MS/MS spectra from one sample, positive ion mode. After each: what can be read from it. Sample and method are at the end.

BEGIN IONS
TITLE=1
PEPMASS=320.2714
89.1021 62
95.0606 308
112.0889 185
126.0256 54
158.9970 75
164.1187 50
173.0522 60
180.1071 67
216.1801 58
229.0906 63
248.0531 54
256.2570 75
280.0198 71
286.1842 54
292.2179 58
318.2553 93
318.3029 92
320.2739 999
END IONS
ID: Fragments with one fitting formula: 95.0606 C5H7N2+. Ranked ion formulas (unconfirmed): C19H34N3O+ (score 0.19, explains 32%). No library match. RT 286 s.

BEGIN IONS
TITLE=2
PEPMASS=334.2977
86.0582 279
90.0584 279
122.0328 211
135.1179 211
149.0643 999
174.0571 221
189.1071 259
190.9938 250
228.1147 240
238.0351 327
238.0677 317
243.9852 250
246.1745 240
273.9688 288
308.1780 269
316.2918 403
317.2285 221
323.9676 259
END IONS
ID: Ion formula probably C18H40NO4+. This ion alone may not settle the call. Much of the strong signal is not assigned to this ion. RT 297 s.

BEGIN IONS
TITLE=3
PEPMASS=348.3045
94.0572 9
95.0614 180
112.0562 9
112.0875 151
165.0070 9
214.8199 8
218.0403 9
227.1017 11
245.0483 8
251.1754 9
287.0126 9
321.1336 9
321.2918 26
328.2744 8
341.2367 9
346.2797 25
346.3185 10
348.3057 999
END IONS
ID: Losses from the precursor: HCN to 321.2918. Fragments with one fitting formula: 95.0614 C5H7N2+. Ranked ion formulas (unconfirmed): C21H38N3O+ (score 0.42, explains 41%). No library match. RT 320 s.

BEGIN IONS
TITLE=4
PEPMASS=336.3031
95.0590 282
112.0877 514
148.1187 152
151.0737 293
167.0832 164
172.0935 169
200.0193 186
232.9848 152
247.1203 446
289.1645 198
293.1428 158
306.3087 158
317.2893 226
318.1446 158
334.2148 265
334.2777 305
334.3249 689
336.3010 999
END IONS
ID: Ion formula probably C20H38N3O+. A better scan would help confirm this. Much of the strong signal is not assigned to this ion. RT 321 s.

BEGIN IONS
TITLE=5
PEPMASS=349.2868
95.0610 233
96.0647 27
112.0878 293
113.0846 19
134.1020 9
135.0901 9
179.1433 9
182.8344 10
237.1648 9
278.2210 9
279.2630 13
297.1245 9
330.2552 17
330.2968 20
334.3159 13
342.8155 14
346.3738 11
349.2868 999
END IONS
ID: Fragments with one fitting formula: 95.0610 C5H7N2+. Ranked ion formulas (unconfirmed): C21H37N2O2+ (score 0.14, explains 45%). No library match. RT 329 s.

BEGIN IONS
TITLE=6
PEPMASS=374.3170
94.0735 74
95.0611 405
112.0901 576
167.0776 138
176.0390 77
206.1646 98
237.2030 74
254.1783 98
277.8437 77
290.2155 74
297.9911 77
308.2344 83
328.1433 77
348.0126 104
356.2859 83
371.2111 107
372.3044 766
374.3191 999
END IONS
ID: Fragments with one fitting formula: 95.0611 C5H7N2+. Formula: undetermined. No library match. RT 331 s.

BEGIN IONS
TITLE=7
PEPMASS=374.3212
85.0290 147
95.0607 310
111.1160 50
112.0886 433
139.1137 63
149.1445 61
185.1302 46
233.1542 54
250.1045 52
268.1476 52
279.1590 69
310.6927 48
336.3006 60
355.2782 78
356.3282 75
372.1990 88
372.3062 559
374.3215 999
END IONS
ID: Fragments with one fitting formula: 111.1160 C8H15+, 95.0607 C5H7N2+, 85.0290 C4H5O2+. Formula: undetermined. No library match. RT 332 s.

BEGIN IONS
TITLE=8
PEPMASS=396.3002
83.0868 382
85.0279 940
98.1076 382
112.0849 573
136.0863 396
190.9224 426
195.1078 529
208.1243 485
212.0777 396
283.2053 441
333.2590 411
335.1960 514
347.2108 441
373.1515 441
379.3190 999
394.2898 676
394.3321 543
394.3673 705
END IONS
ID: Fragments with one fitting formula: 83.0868 C6H11+. Formula: undetermined. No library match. RT 335 s.

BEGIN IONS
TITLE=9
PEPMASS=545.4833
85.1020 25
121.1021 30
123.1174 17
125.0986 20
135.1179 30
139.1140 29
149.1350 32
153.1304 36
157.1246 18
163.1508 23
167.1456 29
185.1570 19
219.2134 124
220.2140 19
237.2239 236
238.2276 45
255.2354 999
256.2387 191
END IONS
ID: Ion formula probably C32H65O6+. A better scan would help confirm this. Much of the strong signal is not assigned to this ion. RT 340 s.

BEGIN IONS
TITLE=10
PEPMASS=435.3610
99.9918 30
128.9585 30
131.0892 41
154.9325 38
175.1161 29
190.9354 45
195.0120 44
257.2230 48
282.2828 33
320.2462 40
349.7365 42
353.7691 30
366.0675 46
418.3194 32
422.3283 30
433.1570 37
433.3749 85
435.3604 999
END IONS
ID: Ion formula probably C24H48N2NaO3+. This ion alone may not settle the call. RT 343 s.

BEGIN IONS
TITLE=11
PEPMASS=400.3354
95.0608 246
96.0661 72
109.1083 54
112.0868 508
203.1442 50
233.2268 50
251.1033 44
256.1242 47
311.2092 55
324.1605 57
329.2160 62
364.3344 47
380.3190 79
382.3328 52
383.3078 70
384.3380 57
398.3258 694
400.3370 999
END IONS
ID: Losses from the precursor: NH3 to 383.3078. Fragments with one fitting formula: 95.0608 C5H7N2+. Formula: undetermined. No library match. RT 345 s.

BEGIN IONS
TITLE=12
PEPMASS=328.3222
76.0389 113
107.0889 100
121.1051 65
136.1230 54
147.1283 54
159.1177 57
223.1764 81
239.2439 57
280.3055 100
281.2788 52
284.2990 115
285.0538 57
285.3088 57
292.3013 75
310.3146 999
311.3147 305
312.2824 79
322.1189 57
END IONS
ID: Ion formula probably C20H42NO2+. RT 363 s.

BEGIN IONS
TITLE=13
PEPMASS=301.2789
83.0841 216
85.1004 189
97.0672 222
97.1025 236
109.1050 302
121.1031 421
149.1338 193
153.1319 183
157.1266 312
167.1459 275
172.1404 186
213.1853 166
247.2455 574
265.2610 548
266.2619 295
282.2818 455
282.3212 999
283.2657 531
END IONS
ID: Losses from the precursor: 3 H2O to 247.2455. Fragments with one fitting formula: 97.1025 C7H13+, 85.1004 C6H13+. Formula: undetermined. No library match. RT 380 s.

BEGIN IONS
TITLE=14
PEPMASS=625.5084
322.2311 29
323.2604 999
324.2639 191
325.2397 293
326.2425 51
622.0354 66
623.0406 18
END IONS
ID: Ranked ion formulas (unconfirmed): C37H69O7+ (score 0.16, explains 86%). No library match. RT 383 s.

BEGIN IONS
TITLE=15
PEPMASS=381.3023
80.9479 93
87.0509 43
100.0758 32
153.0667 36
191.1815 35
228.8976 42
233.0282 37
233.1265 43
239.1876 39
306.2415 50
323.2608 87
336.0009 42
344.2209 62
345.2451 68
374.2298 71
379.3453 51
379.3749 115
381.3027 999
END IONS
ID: Formula: undetermined. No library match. RT 395 s.

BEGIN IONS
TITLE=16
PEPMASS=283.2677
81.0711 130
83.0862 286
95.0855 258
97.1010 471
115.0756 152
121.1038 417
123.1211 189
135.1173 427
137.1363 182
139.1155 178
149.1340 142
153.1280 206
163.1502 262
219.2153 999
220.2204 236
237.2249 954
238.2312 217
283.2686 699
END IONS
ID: Losses from the precursor: C2H6O to 237.2249. Fragments with one fitting formula: 83.0862 C6H11+, 81.0711 C6H9+. Formula: undetermined. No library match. RT 412 s.

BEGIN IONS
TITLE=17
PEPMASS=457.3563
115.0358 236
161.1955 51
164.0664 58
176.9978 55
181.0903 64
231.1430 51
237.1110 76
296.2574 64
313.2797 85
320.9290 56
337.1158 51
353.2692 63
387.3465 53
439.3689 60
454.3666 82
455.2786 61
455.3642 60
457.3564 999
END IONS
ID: Formula: undetermined. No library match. RT 416 s.

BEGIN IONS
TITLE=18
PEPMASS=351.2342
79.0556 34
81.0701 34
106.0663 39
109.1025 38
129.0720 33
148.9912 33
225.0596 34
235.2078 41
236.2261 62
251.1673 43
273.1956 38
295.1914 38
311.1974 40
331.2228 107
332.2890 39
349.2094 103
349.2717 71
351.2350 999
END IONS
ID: Fragments with one fitting formula: 109.1025 C8H13+, 81.0701 C6H9+, 79.0556 C6H7+. Formula: undetermined. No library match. RT 421 s.

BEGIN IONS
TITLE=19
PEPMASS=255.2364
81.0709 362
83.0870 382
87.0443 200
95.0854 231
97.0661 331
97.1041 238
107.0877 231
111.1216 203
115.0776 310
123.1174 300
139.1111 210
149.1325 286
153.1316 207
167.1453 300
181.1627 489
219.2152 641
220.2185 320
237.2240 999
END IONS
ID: Losses from the precursor: H2O to 237.2240, 2 H2O to 219.2152. Formula: undetermined. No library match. RT 422 s.

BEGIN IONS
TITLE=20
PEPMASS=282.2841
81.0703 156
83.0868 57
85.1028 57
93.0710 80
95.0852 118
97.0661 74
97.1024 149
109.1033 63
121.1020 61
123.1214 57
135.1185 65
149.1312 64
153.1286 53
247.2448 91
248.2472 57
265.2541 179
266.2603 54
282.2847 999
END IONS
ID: Losses from the precursor: H2O + NH3 to 247.2448. Fragments with one fitting formula: 81.0703 C6H9+. Formula: undetermined. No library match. RT 427 s.

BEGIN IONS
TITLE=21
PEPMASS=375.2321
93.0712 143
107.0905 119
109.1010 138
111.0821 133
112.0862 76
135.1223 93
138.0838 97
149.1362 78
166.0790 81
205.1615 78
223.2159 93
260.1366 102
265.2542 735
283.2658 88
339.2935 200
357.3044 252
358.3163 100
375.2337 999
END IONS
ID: Fragments with one fitting formula: 93.0712 C7H9+. Formula: undetermined. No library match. RT 433 s.

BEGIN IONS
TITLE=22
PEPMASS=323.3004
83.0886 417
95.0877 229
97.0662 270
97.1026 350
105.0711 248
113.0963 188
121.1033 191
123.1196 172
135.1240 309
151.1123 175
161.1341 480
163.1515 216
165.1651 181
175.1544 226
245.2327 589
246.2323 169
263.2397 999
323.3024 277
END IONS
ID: Fragments with one fitting formula: 97.1026 C7H13+, 97.0662 C6H9O+. Formula: undetermined. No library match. RT 446 s.

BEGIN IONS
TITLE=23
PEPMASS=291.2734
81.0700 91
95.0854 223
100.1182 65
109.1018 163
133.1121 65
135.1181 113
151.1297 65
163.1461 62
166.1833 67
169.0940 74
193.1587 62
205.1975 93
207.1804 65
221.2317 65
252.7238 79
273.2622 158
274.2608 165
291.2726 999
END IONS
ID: Losses from the precursor: H2O to 273.2622. Fragments with one fitting formula: 81.0700 C6H9+. Formula: undetermined. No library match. RT 463 s.

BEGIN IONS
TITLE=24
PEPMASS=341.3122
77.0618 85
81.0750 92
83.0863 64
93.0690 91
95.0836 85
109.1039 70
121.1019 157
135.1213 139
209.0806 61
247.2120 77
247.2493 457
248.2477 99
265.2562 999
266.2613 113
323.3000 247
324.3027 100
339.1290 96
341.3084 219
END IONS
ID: Losses from the precursor: H2O to 323.3000. Fragments with one fitting formula: 121.1019 C9H13+, 83.0863 C6H11+. Formula: undetermined. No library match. RT 470 s.

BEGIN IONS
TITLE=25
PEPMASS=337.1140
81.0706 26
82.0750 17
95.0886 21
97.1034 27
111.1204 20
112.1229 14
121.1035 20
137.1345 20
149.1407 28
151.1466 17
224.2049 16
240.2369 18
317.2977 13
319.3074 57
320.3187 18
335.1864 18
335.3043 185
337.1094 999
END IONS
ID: Fragments with one fitting formula: 149.1407 C5H17N4O+, 81.0706 C6H9+. Formula: undetermined. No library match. RT 471 s.

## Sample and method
Source: Homo sapiens
MS platform: impact
Time: day 2
Extract: ethanol-water (9:1)
Clinical group: healthy
Method: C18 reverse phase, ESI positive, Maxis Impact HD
Material: feces
Project: Malawi Legume Study
MassIVE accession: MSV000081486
